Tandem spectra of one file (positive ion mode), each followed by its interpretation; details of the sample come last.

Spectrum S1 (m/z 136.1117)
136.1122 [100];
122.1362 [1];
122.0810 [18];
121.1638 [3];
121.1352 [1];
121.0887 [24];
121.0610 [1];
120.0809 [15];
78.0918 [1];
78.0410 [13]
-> Ion formula C9H14N+; adduct and structure open. A better scan would help confirm this. Estimated probability 0.96. Elutes at 22.0 min.

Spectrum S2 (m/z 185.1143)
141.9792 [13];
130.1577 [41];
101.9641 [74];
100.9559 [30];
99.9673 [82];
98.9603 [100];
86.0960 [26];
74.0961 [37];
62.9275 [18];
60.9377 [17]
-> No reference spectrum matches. No confident formula. Elutes at 22.0 min.

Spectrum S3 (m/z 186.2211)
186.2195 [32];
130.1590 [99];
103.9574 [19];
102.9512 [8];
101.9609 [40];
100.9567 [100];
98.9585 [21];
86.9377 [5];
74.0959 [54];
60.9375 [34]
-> Fragments: 130.1590 C8H20N+, 74.0959 C4H12N+. Ion formula C12H28N+; adduct and structure open. Some main peaks are unassigned, so the spectrum may be mixed. Elutes at 22.0 min.

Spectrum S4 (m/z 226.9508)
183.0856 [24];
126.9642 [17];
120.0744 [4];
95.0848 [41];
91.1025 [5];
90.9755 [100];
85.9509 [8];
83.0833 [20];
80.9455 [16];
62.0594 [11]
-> Likely salt cluster ion: C3HO4F3Na3+. A better scan would help confirm this. Estimated probability 0.95. Elutes at 22.1 min.

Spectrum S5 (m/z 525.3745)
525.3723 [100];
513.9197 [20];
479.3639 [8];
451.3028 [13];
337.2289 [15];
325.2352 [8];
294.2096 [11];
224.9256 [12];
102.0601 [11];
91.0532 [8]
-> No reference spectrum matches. No confident formula. Elutes at 22.1 min.

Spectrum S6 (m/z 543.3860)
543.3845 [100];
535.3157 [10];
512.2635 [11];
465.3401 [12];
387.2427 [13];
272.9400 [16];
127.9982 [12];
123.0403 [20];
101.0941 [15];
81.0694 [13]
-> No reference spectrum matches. No confident formula. Losses from the precursor: C6H6 to 465.3401. Elutes at 22.1 min.

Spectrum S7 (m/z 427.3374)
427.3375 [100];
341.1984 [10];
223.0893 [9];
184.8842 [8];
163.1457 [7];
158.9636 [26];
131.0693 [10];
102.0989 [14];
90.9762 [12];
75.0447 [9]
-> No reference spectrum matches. No confident formula. Elutes at 22.2 min.

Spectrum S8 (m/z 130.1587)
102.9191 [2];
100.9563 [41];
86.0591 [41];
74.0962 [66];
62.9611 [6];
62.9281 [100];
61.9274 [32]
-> Ion formula probably C8H20N+. Some main peaks are unassigned, so the spectrum may be mixed. Elutes at 22.2 min.

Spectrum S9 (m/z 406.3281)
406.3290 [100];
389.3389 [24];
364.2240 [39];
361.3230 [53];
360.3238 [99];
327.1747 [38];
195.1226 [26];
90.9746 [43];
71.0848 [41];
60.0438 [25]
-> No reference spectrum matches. No confident formula. Losses from the precursor: CH2O2 to 360.3238. Elutes at 22.2 min.

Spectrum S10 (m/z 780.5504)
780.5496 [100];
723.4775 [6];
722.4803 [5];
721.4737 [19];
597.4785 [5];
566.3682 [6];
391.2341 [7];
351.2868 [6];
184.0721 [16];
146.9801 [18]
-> Ion formula probably C44H79NO8P+. Elutes at 22.2 min.

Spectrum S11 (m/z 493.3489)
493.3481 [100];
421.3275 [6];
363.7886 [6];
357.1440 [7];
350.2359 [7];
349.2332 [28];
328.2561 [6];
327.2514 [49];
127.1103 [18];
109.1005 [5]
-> Ion formula probably C27H50NaO6+. Elutes at 22.3 min.

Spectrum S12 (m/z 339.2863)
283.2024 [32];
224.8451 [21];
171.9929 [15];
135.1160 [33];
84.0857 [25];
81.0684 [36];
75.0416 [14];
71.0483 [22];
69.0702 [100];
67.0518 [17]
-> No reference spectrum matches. No confident formula. Elutes at 22.3 min.

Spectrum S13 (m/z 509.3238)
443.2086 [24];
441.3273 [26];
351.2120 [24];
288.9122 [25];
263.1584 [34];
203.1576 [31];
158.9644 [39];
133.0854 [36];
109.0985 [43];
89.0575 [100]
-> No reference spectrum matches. No confident formula. Elutes at 22.3 min.

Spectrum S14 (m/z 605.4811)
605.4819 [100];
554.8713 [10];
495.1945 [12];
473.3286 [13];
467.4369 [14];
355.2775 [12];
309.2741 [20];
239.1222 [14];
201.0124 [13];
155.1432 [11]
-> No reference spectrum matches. No confident formula. Elutes at 22.3 min.

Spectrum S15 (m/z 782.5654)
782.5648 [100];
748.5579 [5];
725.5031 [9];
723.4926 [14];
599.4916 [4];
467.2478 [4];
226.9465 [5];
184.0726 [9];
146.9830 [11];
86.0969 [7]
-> Assigned ions: 723.4926 C39H73NaO8P+, 86.0969 C5H12N+. C42H82NNaO8P+; most likely C42H82NO8P as [M+Na]+. No structure assigned. Elutes at 22.4 min.

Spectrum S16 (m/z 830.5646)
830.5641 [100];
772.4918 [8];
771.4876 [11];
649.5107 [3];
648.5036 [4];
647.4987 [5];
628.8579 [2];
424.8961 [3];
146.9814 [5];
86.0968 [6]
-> Fragments: 772.4918 C42H72NNaO8P+, 146.9814 C2H5NaO4P+, 86.0968 C5H12N+. Ion formula probably C46H82NNaO8P+. Likely class: Glycerophospholipids. Estimated probability 0.74. Elutes at 22.4 min.

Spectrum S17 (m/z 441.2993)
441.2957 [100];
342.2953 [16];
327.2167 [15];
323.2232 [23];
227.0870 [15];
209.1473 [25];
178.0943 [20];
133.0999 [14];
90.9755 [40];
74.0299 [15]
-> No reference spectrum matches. No confident formula. Elutes at 22.4 min.

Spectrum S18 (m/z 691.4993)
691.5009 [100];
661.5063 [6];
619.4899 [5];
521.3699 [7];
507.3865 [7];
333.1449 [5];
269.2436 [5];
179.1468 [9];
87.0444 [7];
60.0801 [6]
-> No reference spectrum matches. No confident formula. Elutes at 22.4 min.

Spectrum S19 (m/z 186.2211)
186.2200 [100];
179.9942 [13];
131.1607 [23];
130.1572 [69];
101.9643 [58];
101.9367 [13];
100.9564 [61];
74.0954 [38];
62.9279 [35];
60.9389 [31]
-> Ion formula C12H28N+; adduct and structure open. A better scan would help confirm this. Some main peaks are unassigned, so the spectrum may be mixed. Elutes at 22.5 min.

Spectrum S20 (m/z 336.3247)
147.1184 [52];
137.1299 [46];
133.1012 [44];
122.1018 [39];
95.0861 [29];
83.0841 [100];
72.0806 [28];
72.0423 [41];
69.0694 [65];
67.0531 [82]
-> Ion formula C22H42NO+; adduct and structure open. A better scan would help confirm this. Elutes at 22.5 min.

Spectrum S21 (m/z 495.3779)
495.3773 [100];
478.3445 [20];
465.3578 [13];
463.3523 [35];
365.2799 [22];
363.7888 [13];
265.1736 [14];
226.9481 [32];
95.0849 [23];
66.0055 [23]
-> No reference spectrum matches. No confident formula. Losses from the precursor: CH4O to 463.3523. Elutes at 22.6 min.

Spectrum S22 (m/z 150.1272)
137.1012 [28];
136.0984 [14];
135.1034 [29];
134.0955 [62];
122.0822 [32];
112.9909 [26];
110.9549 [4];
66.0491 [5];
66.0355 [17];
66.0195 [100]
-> Ion formula probably C10H16N+. Some main peaks are unassigned, so the spectrum may be mixed. Elutes at 22.6 min.

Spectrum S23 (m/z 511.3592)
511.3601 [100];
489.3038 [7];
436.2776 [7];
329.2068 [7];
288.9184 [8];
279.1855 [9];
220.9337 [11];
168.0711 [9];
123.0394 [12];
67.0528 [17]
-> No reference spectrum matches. No confident formula. Elutes at 22.6 min.

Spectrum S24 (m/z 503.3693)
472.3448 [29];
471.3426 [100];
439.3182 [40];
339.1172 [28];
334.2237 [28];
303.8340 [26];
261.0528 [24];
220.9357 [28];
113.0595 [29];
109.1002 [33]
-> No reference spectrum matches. No confident formula. Losses from the precursor: CH4O to 471.3426. Elutes at 22.6 min.

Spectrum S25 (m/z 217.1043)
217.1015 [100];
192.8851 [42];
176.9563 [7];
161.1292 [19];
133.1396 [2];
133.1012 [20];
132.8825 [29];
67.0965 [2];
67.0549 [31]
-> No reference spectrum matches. No confident formula. Elutes at 22.7 min.

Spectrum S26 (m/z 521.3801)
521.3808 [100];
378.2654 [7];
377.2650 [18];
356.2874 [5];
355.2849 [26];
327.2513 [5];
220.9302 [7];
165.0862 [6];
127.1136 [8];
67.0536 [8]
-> Fragments: 377.2650 C21H38NaO4+, 355.2849 C21H39O4+. C29H54NaO6+; most likely C29H54O6 as [M+Na]+. No structure assigned. Likely class: Glycerolipids. Estimated probability 0.93. Elutes at 22.7 min.

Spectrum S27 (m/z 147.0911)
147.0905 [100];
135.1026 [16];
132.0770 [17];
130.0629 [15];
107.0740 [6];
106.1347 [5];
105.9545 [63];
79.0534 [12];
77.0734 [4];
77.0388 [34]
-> Fragment formulas: 79.0534 C6H7+, 77.0388 C6H5+. Ion formula probably C9H11N2+. Elutes at 22.7 min.

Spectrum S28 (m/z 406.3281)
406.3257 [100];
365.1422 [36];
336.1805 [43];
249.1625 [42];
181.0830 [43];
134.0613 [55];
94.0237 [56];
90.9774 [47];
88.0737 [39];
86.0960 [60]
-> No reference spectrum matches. No confident formula. Elutes at 22.7 min.

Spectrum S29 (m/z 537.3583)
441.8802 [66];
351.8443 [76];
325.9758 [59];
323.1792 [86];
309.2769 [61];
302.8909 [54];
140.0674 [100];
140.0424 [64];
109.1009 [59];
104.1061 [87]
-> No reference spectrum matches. No confident formula. Elutes at 22.8 min.

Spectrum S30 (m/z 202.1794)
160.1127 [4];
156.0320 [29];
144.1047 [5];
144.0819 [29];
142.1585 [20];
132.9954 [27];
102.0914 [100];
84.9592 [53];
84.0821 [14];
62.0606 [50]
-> Main product ions: 102.0914 C5H12NO+, 62.0606 C2H8NO+. Likely 4-Hydroxy-1-(2-hydroxyethyl)-2,2,6,6-tetramethylpiperidine, CC1(C)CC(O)CC(C)(C)N1CCO (C11H23NO2, [M+H]+). Estimated probability 0.83. Elutes at 22.8 min.
Candidates for C11H23NO2 [M+H]+, with the chance of each: 0.83 4-Hydroxy-1-(2-hydroxyethyl)-2,2,6,6-tetramethylpiperidine, CC1(C)CC(O)CC(C)(C)N1CCO | 0.17 not listed

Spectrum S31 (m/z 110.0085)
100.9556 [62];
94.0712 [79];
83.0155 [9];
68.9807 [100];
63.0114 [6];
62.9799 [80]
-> Likely inorganic or metal-containing ion. Estimated probability 0.65. Elutes at 22.8 min.

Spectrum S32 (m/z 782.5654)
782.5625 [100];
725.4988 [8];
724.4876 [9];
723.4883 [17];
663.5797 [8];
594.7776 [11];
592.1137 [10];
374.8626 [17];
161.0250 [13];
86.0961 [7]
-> Main product ions: 724.4876 C38H72NNaO8P+, 86.0961 C5H12N+. Ion formula probably C42H82NNaO8P+. Elutes at 22.9 min.

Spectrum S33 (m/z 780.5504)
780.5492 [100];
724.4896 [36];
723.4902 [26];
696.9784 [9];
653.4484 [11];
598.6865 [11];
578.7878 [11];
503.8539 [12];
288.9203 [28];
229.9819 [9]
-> Fragment formulas: 724.4896 C38H72NNaO8P+, 723.4902 C39H73NaO8P+. A weak lead: PC 34:2, C42H80NO8P, [M+Na]+. Elutes at 22.9 min.

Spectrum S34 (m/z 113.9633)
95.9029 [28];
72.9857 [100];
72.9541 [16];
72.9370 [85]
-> Likely inorganic or metal-containing ion. Estimated probability 0.65. Elutes at 22.9 min.

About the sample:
Organism or sample type: Homo sapiens
MS platform: 6540 Q-TOF LC/MS
Preparation in this study: Intracellular metabolites extracted with cold acetonitrile/water and methanol:ACN:water; HSS T3 C18 reversed-phase UPLC, Agilent 6540 Q-TOF, positive mode, data-dependent MS/MS.
Study design: Human MAIT cells from healthy donors were stimulated for 16 h with cytokines (IL-12/IL-18), anti-CD3/CD28 antibodies or both, and compared with unstimulated cells. The study asks how TCR-dependent and TCR-independent stimulation change the intracellular metabolome.
Material: MAIT cells (CD161+ TCR Va7.2+), intracellular extract
Time: 16 h
Treatment: IL-12/IL-18 plus anti-CD3/CD28
Dataset: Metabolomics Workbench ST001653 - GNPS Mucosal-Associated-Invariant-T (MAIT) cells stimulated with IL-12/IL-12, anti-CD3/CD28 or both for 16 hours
